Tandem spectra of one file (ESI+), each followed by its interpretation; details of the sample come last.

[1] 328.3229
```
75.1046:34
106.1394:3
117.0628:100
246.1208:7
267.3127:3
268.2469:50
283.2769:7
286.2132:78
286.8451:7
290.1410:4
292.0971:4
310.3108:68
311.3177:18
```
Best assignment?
Ion formula probably C20H42NO2+. Some main peaks are unassigned, so the spectrum may be mixed. RT = 1813 s

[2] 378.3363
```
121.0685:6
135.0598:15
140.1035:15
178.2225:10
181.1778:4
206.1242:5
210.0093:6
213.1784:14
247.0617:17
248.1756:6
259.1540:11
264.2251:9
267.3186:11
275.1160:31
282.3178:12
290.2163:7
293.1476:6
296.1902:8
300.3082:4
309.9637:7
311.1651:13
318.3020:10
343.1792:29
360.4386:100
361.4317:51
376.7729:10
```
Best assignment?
Ion formula C22H45NNaO2+; adduct and structure open. Another ion of the same compound would help confirm this. Some main peaks are unassigned, so the spectrum may be mixed. RT = 1817 s

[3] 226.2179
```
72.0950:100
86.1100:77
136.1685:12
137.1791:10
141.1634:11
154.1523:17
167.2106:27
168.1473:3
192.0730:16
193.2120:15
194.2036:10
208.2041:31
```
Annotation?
Ion formula probably C14H28NO+. A better scan would help confirm this. Some main peaks are unassigned, so the spectrum may be mixed. RT = 1799 s

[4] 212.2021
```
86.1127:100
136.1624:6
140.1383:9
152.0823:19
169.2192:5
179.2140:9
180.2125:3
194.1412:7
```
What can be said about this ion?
Ion formula probably C13H26NO+. Some main peaks are unassigned, so the spectrum may be mixed. RT = 1812 s

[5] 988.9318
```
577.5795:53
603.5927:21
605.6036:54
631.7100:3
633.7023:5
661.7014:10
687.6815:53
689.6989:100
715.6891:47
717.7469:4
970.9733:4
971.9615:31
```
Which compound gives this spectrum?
Ion formula C63H122NO6+; adduct and structure open. A better scan would help confirm this. RT = 1798 s

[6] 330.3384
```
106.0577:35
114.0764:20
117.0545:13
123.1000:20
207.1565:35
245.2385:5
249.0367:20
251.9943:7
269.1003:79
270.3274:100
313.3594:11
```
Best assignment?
Ion formula probably C20H44NO2+. Some main peaks are unassigned, so the spectrum may be mixed. RT = 1814 s

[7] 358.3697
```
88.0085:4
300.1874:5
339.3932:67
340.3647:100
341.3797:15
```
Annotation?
Ion formula probably C22H48NO2+. Some main peaks are unassigned, so the spectrum may be mixed. RT = 1796 s

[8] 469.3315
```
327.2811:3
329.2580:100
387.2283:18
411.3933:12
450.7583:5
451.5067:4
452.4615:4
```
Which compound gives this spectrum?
Ion formula probably C28H46NaO4+. A better scan would help confirm this. Some main peaks are unassigned, so the spectrum may be mixed. RT = 1812 s

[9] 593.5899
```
95.0863:30 "C7H11+"
97.1018:31 "C7H13+"
99.1178:23 "C7H15+"
99.9950:5
109.1022:23 "C8H13+"
111.1177:21 "C8H15+"
113.1338:16 "C8H17+"
123.1174:21 "C9H15+"
127.1495:10 "C9H19+"
141.1649:10 "C10H21+"
151.1494:8 "C11H19+"
239.2381:6 "C16H31O+"
267.2704:20 "C18H35O+"
285.2829:9
297.2852:8
299.1378:6
300.3251:6
309.3235:6
310.3118:33
325.3139:17
327.3422:13
395.7772:9
401.2031:8
480.3821:5
500.6846:6
565.3794:8
588.8903:8
593.5901:100 "C39H77O3+ precursor"
```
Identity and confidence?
Ion formula probably C39H77O3+. A better scan would help confirm this. Estimated probability 0.69. RT = 1801 s

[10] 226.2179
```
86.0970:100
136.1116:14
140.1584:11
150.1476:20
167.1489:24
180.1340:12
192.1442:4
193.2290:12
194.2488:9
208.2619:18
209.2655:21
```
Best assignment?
Ion formula probably C14H28NO+. Some main peaks are unassigned, so the spectrum may be mixed. RT = 1817 s

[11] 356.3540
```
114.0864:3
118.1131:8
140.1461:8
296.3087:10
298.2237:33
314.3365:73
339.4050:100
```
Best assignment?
Ion formula probably C22H46NO2+. Some main peaks are unassigned, so the spectrum may be mixed. RT = 1807 s

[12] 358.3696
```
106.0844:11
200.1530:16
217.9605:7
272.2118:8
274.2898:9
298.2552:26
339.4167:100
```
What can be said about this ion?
Ion formula probably C22H48NO2+. RT = 1805 s

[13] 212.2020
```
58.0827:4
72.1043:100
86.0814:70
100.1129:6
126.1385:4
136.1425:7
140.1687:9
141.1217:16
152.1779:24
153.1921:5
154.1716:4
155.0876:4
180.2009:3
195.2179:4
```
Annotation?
Ion formula probably C13H26NO+. A better scan would help confirm this. Some main peaks are unassigned, so the spectrum may be mixed. RT = 1804 s

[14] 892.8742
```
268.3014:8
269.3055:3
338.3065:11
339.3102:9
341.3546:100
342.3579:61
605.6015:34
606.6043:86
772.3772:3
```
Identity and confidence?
Ion formula probably C57H114NO5+. A better scan would help confirm this. Some main peaks are unassigned, so the spectrum may be mixed. RT = 1795 s

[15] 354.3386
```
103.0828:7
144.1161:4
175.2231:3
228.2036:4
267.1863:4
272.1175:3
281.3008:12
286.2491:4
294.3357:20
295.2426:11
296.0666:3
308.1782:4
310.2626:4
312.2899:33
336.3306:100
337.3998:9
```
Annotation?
Ion formula probably C22H44NO2+. RT = 1797 s

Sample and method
Organism: Homo sapiens
Instrument: LTQ Orbitrap Velos
Preparation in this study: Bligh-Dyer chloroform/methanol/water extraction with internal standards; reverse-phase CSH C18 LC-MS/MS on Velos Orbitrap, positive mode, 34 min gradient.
Run details: strain: HEK293T; material: cells; treatment: viral protein NSP5 plasmid; time: 48 h
Dataset: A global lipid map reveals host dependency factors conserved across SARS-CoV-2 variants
